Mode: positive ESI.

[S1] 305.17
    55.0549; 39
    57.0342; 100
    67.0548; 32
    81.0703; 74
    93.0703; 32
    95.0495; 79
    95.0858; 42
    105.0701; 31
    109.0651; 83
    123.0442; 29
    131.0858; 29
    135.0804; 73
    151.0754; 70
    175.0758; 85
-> Low-mass fragments fit 131.0858 C10H11+, 109.0651 C7H9O+, 105.0701 C8H9+, 95.0858 C7H11+, 95.0495 C6H7O+, 93.0703 C7H9+, 81.0703 C6H9+, 67.0548 C5H7+, 57.0342 C3H5O+, 55.0549 C4H7+. RT = 4.2 min

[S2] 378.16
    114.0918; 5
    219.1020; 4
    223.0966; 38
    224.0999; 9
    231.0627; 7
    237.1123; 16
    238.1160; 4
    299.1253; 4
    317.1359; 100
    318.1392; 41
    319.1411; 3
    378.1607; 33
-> Ion formula probably C18H26NaO7+. What was isolated is the M+1 isotope of that ion. Estimated probability 0.73. RT = 3.3 min

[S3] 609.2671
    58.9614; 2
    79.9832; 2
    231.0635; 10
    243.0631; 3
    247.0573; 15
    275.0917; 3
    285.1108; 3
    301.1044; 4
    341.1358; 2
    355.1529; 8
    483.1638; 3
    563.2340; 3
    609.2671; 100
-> No confident match or formula. RT = 4.2 min

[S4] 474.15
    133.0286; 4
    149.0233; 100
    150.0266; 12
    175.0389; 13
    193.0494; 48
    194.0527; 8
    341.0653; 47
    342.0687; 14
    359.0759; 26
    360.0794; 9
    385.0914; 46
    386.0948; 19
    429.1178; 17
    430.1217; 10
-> Ion formula probably C24H25O10+. What was isolated is the M+1 isotope of that ion. Estimated probability 0.73. RT = 4.0 min

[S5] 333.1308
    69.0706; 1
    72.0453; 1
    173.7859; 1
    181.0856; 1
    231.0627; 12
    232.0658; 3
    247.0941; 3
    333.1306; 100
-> Low-mass fragments fit 69.0706 C5H9+. RT = 3.7 min

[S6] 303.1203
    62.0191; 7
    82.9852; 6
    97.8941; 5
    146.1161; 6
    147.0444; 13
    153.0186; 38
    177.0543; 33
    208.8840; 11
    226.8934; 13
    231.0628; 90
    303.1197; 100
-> Unassigned. RT = 3.3 min

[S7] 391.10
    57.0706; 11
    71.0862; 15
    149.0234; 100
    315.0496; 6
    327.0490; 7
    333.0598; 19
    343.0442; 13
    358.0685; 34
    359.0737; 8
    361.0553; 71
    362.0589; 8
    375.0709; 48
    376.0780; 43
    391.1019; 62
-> Low-mass fragments fit 71.0862 C5H11+, 57.0706 C4H9+. RT = 3.7 min

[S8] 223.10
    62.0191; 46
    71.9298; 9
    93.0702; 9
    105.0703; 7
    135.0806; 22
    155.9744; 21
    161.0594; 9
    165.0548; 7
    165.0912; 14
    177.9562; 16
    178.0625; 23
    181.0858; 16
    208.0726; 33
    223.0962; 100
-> Low-mass fragments fit 105.0703 C8H9+, 93.0702 C7H9+. RT = 3.6 min

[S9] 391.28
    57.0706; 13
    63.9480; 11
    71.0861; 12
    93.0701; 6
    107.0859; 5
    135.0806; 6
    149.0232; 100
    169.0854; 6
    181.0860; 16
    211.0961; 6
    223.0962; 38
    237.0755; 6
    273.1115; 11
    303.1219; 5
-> Low-mass fragments fit 135.0806 C9H11O+, 107.0859 C8H11+, 93.0701 C7H9+, 71.0861 C5H11+, 57.0706 C4H9+. RT = 3.6 min

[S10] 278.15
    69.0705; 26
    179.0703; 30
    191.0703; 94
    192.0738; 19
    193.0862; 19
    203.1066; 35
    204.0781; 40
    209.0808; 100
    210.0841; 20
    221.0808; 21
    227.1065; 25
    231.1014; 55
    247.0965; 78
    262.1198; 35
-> Low-mass fragments fit 69.0705 C5H9+. RT = 3.8 min

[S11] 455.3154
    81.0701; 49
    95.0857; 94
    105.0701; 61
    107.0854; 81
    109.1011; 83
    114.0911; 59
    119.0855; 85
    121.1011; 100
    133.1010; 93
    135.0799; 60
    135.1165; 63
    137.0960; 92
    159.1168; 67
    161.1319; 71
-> Low-mass fragments fit 159.1168 C12H15+, 137.0960 C9H13O+, 135.1165 C10H15+, 133.1010 C10H13+, 121.1011 C9H13+, 119.0855 C9H11+, 109.1011 C8H13+, 107.0854 C8H11+, 105.0701 C8H9+, 95.0857 C7H11+, 81.0701 C6H9+. RT = 3.5 min

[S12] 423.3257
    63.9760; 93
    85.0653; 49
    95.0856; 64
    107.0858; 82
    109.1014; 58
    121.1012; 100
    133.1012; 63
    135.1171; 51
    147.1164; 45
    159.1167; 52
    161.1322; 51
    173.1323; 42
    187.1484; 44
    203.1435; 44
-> Low-mass fragments fit 173.1323 C13H17+, 161.1322 C12H17+, 159.1167 C12H15+, 135.1171 C10H15+, 133.1012 C10H13+, 121.1012 C9H13+, 109.1014 C8H13+, 107.0858 C8H11+, 95.0856 C7H11+, 85.0653 C5H9O+. RT = 3.5 min

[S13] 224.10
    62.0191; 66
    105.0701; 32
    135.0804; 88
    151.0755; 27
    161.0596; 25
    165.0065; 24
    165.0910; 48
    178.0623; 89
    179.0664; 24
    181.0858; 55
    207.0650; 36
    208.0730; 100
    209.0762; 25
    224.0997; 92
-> The ion is C12H15O4+. What was isolated is the M+1 isotope of that ion. Estimated probability 0.98. RT = 3.4 min

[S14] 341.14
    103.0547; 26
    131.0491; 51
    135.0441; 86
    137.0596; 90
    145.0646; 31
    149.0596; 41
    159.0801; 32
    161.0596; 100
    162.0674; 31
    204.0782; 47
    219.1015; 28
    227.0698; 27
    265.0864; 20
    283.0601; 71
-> Low-mass fragments fit 103.0547 C8H7+. RT = 3.8 min

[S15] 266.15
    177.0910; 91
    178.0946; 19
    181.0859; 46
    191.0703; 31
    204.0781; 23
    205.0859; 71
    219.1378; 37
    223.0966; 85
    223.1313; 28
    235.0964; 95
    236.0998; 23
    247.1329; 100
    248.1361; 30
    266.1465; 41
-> Not annotated. RT = 3.5 min

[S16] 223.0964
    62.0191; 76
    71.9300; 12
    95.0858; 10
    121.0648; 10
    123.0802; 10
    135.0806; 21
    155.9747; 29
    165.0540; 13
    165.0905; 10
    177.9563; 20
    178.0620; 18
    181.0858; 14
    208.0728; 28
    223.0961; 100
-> Low-mass fragments fit 135.0806 C9H11O+, 121.0648 C8H9O+, 95.0858 C7H11+. RT = 3.4 min

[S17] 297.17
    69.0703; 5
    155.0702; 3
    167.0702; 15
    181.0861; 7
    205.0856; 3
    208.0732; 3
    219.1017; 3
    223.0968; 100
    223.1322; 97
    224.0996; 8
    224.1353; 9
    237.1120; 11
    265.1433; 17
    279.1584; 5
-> Low-mass fragments fit 69.0703 C5H9+. RT = 3.9 min

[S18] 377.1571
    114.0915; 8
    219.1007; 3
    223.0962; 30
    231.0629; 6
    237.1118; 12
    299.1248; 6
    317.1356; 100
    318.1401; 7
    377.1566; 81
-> Low-mass fragments fit 114.0915 C6H12NO+. RT = 3.3 min

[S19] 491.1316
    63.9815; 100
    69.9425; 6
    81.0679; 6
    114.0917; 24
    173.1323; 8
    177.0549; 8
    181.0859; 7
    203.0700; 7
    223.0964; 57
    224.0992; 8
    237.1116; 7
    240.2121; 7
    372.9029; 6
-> Low-mass fragments fit 173.1323 C13H17+, 114.0917 C6H12NO+. RT = 3.9 min

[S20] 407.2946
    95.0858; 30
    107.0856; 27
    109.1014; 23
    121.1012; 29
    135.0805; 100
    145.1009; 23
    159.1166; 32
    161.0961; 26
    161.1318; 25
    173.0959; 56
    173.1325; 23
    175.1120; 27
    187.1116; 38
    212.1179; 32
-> Low-mass fragments fit 173.1325 C13H17+, 159.1166 C12H15+, 145.1009 C11H13+, 135.0805 C9H11O+, 121.1012 C9H13+, 109.1014 C8H13+, 107.0856 C8H11+, 95.0858 C7H11+. RT = 4.1 min

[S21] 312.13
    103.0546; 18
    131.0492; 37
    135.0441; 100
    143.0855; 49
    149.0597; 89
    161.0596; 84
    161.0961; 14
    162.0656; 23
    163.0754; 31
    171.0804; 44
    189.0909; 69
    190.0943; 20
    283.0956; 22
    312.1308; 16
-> Ion formula probably C19H19O4+. What was isolated is the M+1 isotope of that ion. Estimated probability 0.64. RT = 4.1 min

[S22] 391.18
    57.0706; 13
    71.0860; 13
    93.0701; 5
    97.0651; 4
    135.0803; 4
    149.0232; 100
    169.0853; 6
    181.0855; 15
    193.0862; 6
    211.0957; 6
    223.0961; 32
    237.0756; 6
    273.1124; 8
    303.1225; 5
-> Low-mass fragments fit 71.0860 C5H11+, 57.0706 C4H9+. RT = 3.6 min

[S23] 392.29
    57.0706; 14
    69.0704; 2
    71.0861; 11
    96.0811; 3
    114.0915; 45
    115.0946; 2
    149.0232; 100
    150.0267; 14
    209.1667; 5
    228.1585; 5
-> Low-mass fragments fit 114.0915 C6H12NO+, 71.0861 C5H11+, 57.0706 C4H9+. RT = 3.3 min

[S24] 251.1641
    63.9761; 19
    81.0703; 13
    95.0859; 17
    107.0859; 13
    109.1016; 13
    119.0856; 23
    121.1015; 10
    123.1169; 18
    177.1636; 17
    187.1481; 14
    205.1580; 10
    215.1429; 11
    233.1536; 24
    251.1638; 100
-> Low-mass fragments fit 123.1169 C9H15+, 121.1015 C9H13+, 119.0856 C9H11+, 109.1016 C8H13+, 107.0859 C8H11+, 95.0859 C7H11+, 81.0703 C6H9+. RT = 4.2 min

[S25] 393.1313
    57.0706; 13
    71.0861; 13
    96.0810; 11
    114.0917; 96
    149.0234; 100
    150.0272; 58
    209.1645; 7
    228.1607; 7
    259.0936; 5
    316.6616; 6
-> Low-mass fragments fit 114.0917 C6H12NO+, 96.0810 C6H10N+, 71.0861 C5H11+, 57.0706 C4H9+. RT = 3.4 min

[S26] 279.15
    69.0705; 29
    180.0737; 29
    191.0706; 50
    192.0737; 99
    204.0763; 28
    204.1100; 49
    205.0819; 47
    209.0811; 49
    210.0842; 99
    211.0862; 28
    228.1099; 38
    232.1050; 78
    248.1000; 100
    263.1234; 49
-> Low-mass fragments fit 69.0705 C5H9+. RT = 3.8 min

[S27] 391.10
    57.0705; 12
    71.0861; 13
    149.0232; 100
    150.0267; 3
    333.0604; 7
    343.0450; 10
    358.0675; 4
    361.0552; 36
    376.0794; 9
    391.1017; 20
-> Low-mass fragments fit 71.0861 C5H11+, 57.0705 C4H9+. RT = 4.1 min

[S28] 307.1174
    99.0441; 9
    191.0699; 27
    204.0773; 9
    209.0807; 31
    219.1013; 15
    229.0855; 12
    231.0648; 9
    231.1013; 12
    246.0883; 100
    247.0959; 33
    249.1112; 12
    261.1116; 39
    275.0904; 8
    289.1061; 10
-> Low-mass fragments fit 99.0441 C5H7O2+. RT = 3.5 min

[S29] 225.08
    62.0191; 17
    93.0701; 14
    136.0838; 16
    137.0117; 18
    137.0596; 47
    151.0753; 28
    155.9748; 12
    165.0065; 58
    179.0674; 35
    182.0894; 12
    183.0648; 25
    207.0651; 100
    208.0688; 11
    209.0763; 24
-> Low-mass fragments fit 93.0701 C7H9+. RT = 3.4 min

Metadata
Species: Euphorbiaceae
Mass spectrometer: Q-Exactive Plus
Preparation in this study: Crude EtOAc extracts of plant material; LC-MS/MS on Q-Exactive Plus, data-dependent MS2, positive ionisation.
Sample: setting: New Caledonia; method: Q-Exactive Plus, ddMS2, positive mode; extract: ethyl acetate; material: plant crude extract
Dataset: New Caledonian Euphorbiaceae part2
